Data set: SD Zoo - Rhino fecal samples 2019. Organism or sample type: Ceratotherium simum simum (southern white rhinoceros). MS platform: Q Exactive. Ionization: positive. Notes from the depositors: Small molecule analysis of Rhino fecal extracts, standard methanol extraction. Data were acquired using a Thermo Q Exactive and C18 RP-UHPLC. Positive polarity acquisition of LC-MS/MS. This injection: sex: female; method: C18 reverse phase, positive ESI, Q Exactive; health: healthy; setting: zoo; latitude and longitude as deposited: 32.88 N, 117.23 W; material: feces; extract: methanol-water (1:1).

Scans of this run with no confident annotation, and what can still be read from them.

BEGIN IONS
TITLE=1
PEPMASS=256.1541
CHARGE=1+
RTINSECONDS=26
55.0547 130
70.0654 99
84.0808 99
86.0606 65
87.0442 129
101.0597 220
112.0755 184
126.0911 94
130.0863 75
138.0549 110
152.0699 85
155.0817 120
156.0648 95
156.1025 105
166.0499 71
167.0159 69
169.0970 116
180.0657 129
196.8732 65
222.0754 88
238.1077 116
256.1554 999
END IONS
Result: Assigned ions: 112.0755 C6H10NO+, 101.0597 C5H9O2+, 55.0547 C4H7+. Ion C13H22NO4+, likely [M+H]+ of C13H21NO4; structure open. Confidence 0.79.

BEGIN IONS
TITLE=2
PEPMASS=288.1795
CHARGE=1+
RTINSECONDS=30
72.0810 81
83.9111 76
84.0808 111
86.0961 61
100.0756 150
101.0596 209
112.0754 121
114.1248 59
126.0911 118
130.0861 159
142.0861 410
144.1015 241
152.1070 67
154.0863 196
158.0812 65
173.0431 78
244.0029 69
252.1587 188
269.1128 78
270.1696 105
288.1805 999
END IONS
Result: Precursor loses H2O to 270.1696, 2 H2O to 252.1587. Best ion formula, uncertain: C14H26NO5+. This scan alone may not settle the call. Confidence 0.67.

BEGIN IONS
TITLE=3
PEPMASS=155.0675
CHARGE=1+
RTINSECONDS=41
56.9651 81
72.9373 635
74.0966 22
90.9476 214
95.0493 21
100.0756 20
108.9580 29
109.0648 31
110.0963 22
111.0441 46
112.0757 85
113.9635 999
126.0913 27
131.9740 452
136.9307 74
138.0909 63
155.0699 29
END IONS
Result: Formula: undetermined. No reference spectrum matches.

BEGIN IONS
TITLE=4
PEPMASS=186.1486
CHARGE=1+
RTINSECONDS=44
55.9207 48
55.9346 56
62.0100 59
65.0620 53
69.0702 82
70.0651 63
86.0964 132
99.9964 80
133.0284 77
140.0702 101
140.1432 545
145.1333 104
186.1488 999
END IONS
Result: Precursor loses CH2O2 to 140.1432. Ion C10H20NO2+, likely [M+H]+ of C10H19NO2; structure open. Class: Carboxylic acids and derivatives. This scan alone may not settle the call. Confidence 0.88.

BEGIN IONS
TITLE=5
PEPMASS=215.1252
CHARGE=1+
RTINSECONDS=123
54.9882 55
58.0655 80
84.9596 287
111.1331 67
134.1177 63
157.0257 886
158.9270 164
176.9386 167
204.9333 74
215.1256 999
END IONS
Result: Small ions: 134.1177 C6H16NO2+, 58.0655 C3H8N+. Formula: undetermined. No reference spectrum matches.

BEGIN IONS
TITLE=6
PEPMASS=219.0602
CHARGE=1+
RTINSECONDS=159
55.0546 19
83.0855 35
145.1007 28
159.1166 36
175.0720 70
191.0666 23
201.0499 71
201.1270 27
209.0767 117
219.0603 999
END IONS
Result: Precursor loses H2O to 201.0499, CO to 191.0666. Formula: undetermined. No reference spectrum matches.

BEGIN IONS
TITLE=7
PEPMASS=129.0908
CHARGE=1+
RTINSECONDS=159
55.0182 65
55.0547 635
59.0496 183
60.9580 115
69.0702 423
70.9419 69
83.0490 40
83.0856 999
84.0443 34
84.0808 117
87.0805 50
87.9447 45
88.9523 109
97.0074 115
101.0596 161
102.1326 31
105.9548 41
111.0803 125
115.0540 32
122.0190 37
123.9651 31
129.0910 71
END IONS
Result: Precursor loses H2O to 111.0803, C2H4 to 101.0596, CH2O2 to 83.0856, C2H4O2 to 69.0702. Small ions: 101.0596 C5H9O2+, 83.0856 C6H11+, 69.0702 C5H9+, 59.0496 C3H7O+, 55.0547 C4H7+. Formula: undetermined. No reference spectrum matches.

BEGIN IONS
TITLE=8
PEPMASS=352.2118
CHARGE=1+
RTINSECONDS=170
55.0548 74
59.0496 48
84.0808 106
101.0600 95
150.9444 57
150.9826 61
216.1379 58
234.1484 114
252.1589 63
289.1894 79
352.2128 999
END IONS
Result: Best ion formula, uncertain: C19H30NO5+. This scan alone may not settle the call. Confidence 0.69.

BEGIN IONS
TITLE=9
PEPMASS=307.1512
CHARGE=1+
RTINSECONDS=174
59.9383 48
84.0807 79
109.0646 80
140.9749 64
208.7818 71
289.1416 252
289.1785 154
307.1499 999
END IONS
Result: Precursor loses H2O to 289.1416. Small ions: 109.0646 C7H9O+, 84.0807 C5H10N+. Commonly read as 84.0807 (lysine or pipecolate immonium), though other structures fit. Formula: undetermined. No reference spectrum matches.

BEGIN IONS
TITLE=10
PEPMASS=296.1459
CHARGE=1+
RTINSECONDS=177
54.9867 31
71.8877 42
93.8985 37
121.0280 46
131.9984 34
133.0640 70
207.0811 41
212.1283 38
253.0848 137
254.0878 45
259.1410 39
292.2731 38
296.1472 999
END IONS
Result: Best ion formula, uncertain: C13H23NNaO5+. Another ion of the same compound would help confirm this.

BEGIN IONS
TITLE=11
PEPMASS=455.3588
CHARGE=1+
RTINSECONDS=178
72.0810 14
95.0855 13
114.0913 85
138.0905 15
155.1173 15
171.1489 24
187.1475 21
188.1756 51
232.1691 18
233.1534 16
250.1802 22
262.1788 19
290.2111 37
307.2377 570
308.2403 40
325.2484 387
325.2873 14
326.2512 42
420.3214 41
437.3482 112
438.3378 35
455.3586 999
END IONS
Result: Precursor loses H2O to 437.3482. Best ion formula, uncertain: C24H47N4O4+. Confidence 0.79.

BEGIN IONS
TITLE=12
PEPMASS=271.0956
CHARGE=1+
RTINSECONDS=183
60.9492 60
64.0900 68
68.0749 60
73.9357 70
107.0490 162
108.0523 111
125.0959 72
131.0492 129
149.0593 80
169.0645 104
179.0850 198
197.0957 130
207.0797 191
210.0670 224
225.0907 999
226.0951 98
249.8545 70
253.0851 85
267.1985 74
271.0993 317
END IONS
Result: Precursor loses CH2O2 to 225.0907, CH2O2 + H2O to 207.0797, C2H2O3 to 197.0957. Main product ions: 225.0907 C15H13O2+, 207.0797 C15H11O+, 179.0850 C14H11+. Ion C16H15O4+, likely [M+H]+ of C16H14O4; structure open. Confidence 0.87.
Ranked candidates for C16H14O4 [M+H]+: 2-(6-hydroxy-9H-xanthen-3-yl)propanoic acid, CC(C(=O)O)c1ccc2c(c1)Oc1cc(O)ccc1C2 (15%); O=C(O)Cc1cc(O)cc(C=Cc2ccc(O)cc2)c1 (8%); 2-[3-(3-hydroxybenzoyl)phenyl]propanoic acid, CC(C(=O)O)c1cccc(C(=O)c2cccc(O)c2)c1 (3%); not listed (74%)

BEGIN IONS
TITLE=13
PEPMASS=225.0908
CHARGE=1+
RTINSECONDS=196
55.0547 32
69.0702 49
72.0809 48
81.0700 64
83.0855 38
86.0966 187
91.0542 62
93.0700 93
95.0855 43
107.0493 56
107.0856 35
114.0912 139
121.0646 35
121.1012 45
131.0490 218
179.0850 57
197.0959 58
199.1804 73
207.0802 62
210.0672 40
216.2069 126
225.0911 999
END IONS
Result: Precursor loses H2O to 207.0802, CO to 197.0959, CH2O2 to 179.0850. Small ions: 114.0912 C6H12NO+, 107.0493 C7H7O+, 93.0700 C7H9+, 91.0542 C7H7+, 86.0966 C5H12N+. Commonly read as 91.0542 (benzyl or tropylium), 86.0966 (leucine or isoleucine immonium), though other structures fit. Formula: undetermined. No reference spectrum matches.

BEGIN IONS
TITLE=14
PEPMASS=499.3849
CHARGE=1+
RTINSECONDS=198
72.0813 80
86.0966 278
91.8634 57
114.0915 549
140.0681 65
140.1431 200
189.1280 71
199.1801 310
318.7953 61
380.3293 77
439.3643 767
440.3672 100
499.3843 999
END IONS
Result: Precursor loses C2H4O2 to 439.3643. Small ions: 140.1431 C9H18N+, 114.0915 C6H12NO+, 86.0966 C5H12N+. Commonly read as 86.0966 (leucine or isoleucine immonium), though other structures fit. Tentative formulas, best first: C26H51N4O5+ (score 0.21, explains 68%). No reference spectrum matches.

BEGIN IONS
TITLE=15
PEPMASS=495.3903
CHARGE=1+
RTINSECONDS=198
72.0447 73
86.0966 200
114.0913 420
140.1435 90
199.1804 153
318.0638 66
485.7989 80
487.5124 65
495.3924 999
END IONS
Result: Tentative formulas, best first: C27H51N4O4+ (score 0.58, explains 72%). The first would be C27H50N4O4 as [M+H]+. Under C27H51N4O4+: main product ions: 114.0913 C6H12NO+, 86.0966 C5H12N+. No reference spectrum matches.
